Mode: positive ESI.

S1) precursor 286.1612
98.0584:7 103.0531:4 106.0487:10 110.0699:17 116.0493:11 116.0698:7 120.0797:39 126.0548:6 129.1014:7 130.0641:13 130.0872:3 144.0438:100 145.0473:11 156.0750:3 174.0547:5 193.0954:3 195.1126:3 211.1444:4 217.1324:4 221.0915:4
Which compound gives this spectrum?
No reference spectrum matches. Formula: undetermined. Small ions: 116.0698 C5H10NO2+, 106.0487 C3H8NO3+. RT 3.3 min.

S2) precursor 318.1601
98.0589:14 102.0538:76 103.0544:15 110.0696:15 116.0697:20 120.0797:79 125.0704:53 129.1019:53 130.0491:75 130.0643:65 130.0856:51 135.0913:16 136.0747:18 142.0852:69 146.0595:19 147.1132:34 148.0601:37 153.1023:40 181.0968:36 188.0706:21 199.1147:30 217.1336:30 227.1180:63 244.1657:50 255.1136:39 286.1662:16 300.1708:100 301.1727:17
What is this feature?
Best ion formula, uncertain: C13H24N3O6+. RT 3.2 min.
Peaks: 98.0589 C5H8NO+; 102.0538 C4H8NO2+; 110.0696 C5H8N3+; 116.0697 C5H10NO2+; 125.0704 C6H9N2O+; 129.1019 C6H13N2O+; 130.0491 C5H8NO3+; 130.0643 C9H8N+; 130.0856 C6H12NO2+; 135.0913 C8H11N2+; 136.0747 C8H10NO+; 142.0852 C7H12NO2+; 146.0595 C9H8NO+; 147.1132 C6H15N2O2+; 148.0601 C5H10NO4+; 153.1023 C8H13N2O+; 181.0968 C9H13N2O2+; 188.0706 C11H10NO2+; 244.1657 C11H22N3O3+ (loss of C2H2O3)

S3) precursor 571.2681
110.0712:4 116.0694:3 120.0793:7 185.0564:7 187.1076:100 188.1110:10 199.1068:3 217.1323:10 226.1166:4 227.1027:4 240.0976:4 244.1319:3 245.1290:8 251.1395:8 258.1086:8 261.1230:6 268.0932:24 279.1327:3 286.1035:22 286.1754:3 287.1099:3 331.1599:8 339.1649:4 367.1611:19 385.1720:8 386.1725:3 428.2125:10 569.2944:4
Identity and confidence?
Likely formula C24H38N6O10 ([M+H]+, ion C24H39N6O10+). RT 2.3 min.
Peaks: 187.1076 C8H15N2O3+; 217.1323 C13H17N2O+; 240.0976 C10H14N3O4+

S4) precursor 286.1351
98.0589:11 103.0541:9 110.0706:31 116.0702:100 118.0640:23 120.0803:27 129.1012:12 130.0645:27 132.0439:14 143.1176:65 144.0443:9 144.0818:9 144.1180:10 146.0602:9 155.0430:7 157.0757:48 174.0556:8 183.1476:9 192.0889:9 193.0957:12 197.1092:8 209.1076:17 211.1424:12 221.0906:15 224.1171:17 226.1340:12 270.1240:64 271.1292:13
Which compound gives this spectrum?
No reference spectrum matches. Formula: undetermined. Small ions: 116.0702 C5H10NO2+. RT 2.3 min.

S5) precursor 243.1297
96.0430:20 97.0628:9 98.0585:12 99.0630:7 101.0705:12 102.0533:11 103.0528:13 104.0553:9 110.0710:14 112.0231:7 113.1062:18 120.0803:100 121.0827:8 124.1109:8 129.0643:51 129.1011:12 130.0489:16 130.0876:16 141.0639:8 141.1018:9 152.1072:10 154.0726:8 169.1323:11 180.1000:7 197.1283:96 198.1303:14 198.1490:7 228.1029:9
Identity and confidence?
Likely formula C11H18N2O4 ([M+H]+, ion C11H19N2O4+). This scan alone may not settle the call. RT 3.2 min.
Peaks: 96.0430 C5H6NO+; 97.0628 C6H9O+; 98.0585 C5H8NO+; 101.0705 C4H9N2O+; 102.0533 C4H8NO2+; 103.0528 C8H7+; 113.1062 C6H13N2+; 124.1109 C8H14N+; 129.0643 C5H9N2O2+; 129.1011 C6H13N2O+; 130.0489 C5H8NO3+; 141.0639 C6H9N2O2+; 141.1018 C7H13N2O+; 152.1072 C9H14NO+ (loss of C2H5NO3); 169.1323 C9H17N2O+ (loss of C2H2O3); 180.1000 C10H14NO2+ (loss of CH5NO2); 197.1283 C10H17N2O2+ (loss of CH2O2)

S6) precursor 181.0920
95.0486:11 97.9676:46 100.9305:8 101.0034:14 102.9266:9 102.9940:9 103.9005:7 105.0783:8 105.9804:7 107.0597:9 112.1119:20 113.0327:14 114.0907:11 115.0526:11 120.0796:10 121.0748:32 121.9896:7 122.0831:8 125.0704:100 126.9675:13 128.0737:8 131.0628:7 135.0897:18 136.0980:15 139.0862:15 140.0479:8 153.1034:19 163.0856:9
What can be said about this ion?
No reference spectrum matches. Formula: undetermined. RT 3.3 min.

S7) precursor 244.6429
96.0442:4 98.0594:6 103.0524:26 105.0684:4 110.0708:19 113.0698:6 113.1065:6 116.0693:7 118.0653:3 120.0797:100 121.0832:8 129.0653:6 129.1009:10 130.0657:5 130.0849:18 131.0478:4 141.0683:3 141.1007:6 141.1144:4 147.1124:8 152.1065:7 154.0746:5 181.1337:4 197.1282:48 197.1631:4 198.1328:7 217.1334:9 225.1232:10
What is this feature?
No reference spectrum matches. Formula: undetermined. RT 2.0 min.

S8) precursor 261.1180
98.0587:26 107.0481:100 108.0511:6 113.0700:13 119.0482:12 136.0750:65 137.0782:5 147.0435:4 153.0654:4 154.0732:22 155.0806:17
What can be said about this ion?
[M+H]+ of C14H16N2O3; probably cyclo(tyrosyl-prolyl), O=C1NC(Cc2ccc(O)cc2)C(=O)N2CCCC12 or a near isomer. Class: Carboxylic acids and derivatives. RT 2.4 min.
Ranked candidates for C14H16N2O3 [M+H]+: cyclo(tyrosyl-prolyl), O=C1NC(Cc2ccc(O)cc2)C(=O)N2CCCC12 87%; O=C1NC2CCCN(C2=O)C1Cc1ccc(O)cc1 4%; none of these 9%
Peaks: 98.0587 C5H8NO+; 107.0481 C7H7O+; 113.0700 C5H9N2O+; 119.0482 C8H7O+; 136.0750 C8H10NO+; 155.0806 C7H11N2O2+

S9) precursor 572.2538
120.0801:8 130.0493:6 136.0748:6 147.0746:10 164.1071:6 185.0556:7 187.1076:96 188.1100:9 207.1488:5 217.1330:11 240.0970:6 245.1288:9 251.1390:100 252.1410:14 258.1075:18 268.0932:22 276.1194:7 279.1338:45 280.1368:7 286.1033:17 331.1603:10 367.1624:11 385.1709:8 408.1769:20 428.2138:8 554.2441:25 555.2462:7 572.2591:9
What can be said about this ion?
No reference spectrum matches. Candidate ion formulas, none certain: C33H38N3O4S+ 0.20; C29H38N3O9+ 0.09. Precursor loses H2O to 554.2441. RT 2.2 min.

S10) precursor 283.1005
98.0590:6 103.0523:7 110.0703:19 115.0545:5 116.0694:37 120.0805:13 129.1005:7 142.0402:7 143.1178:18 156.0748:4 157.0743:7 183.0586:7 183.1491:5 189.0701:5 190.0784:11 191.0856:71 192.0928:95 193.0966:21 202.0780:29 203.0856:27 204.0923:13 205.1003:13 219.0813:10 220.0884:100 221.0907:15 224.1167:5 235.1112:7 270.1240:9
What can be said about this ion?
Composition C14H16N2NaO3+; not identified further. This ion alone may not settle the call. Some main peaks are unassigned, so the spectrum may be mixed. RT 2.3 min.

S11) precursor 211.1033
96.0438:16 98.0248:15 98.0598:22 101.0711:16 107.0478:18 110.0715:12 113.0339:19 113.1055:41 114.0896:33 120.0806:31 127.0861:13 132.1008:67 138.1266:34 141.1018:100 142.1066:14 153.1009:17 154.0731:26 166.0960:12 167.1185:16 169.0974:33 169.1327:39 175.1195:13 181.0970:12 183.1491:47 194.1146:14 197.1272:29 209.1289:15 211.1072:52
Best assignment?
Likely formula C10H14N2O3 ([M+H]+, ion C10H15N2O3+). RT 1.9 min.
Peaks: 96.0438 C5H6NO+; 98.0248 C4H4NO2+; 98.0598 C5H8NO+; 101.0711 C4H9N2O+; 107.0478 C7H7O+; 113.0339 C4H5N2O2+ (loss of C6H10O); 113.1055 C6H13N2+ (loss of C4H2O3); 114.0896 C6H12NO+ (loss of C4H3NO2); 127.0861 C6H11N2O+ (loss of C4H4O2); 141.1018 C7H13N2O+ (loss of C3H2O2); 153.1009 C8H13N2O+ (loss of C2H2O2); 167.1185 C9H15N2O+ (loss of CO2); 169.0974 C8H13N2O2+ (loss of C2H2O); 181.0970 C9H13N2O2+ (loss of CH2O); 211.1072 precursor

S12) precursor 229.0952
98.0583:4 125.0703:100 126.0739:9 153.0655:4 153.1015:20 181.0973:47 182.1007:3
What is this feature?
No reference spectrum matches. Candidate ion formulas, none certain: C13H13N2O2+ 0.88. Under C13H13N2O2+: fragments: 153.0655 C7H9N2O2+, 125.0703 C6H9N2O+. RT 2.8 min.

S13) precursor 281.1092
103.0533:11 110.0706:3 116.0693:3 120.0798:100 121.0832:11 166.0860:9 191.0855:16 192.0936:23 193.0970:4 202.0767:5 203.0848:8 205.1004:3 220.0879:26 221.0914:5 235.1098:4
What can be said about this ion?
Likely formula C13H16N2O5 ([M+H]+, ion C13H17N2O5+). This scan alone may not settle the call. RT 2.0 min.
Ranked candidates for C13H16N2O5 [M+H]+: beta-aspartyl-phenylalanine, NC(CC(=O)NC(Cc1ccccc1)C(=O)O)C(=O)O 43%; Asp-Phe, NC(CC(=O)O)C(=O)NC(Cc1ccccc1)C(=O)O 5%; none of these 52%
Peaks: 103.0533 C8H7+; 166.0860 C9H12NO2+

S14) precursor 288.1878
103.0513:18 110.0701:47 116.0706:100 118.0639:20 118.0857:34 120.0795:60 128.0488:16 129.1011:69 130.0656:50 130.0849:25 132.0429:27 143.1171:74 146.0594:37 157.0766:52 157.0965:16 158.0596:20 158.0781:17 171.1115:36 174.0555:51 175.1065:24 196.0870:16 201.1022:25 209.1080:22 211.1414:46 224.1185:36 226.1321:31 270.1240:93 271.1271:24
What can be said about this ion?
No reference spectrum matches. Formula: undetermined. Small ions: 118.0857 C5H12NO2+. RT 2.2 min.

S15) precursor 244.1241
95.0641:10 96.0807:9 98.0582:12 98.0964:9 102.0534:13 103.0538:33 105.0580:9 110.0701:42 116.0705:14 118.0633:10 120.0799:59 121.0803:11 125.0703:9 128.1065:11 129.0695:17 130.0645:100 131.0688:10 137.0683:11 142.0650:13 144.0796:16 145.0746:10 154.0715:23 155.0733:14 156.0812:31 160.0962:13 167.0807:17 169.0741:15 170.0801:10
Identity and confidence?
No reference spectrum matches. Formula: undetermined. Small ions: 116.0705 C5H10NO2+, 102.0534 C4H8NO2+. RT 2.4 min.

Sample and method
Species: Photorhabdus or Xenorhabdus
Mass spectrometer: impact
Preparation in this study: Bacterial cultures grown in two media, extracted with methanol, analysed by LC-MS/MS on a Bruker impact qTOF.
Method: Bruker impact qTOF LC-MS/MS
Extract: methanol
Material: bacterial culture extract
Dataset: PhotoXeno Thai screen
